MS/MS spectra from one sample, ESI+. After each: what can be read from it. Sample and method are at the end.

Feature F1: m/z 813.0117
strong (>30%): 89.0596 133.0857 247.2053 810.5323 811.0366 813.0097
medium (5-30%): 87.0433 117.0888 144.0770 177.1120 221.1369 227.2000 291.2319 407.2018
By mass alone: 89.0596 C4H9O2+, 87.0433 C4H7O2+. tR 6.2 min.

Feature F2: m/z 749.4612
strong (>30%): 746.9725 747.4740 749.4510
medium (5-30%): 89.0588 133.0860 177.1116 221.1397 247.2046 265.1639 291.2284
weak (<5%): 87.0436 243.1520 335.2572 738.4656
By mass alone: 133.0860 C6H13O3+, 89.0588 C4H9O2+, 87.0436 C4H7O2+. tR 6.2 min.

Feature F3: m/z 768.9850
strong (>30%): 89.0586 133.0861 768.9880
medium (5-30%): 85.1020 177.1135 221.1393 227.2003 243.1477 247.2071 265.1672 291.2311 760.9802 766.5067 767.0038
By mass alone: 133.0861 C6H13O3+, 89.0586 C4H9O2+, 85.1020 C6H13+. tR 6.2 min.

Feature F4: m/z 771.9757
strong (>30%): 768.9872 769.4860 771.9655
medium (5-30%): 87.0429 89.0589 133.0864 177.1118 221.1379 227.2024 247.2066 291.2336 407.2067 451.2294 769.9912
By mass alone: 133.0864 C6H13O3+, 89.0589 C4H9O2+, 87.0429 C4H7O2+. tR 6.2 min.

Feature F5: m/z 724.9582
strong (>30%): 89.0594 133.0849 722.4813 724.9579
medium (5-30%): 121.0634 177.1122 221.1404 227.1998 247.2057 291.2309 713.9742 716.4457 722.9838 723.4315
By mass alone: 89.0594 C4H9O2+. tR 6.2 min.

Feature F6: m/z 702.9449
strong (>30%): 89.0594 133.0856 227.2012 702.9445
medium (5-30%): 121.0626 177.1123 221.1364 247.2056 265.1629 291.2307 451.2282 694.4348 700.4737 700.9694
By mass alone: 89.0594 C4H9O2+. tR 6.2 min.

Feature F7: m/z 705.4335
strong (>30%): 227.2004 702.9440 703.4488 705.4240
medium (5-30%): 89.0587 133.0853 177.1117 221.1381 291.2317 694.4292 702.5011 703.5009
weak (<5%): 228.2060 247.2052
By mass alone: 89.0587 C4H9O2+. tR 6.2 min.

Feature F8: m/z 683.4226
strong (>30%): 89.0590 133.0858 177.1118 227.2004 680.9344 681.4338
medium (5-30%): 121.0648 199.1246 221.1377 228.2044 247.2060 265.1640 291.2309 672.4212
By mass alone: 121.0648 C8H9O+, 89.0590 C4H9O2+. tR 6.2 min.

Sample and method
Source: Homo sapiens
Instrument: maXis impact HD
Material: stool (fecal swab)
Extract: 90% ethanol-water
Method: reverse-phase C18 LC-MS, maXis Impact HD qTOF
Title: American Gut Phase 1 - Metabolomics
Tags: human, stool, fecal, metabolome
Accession: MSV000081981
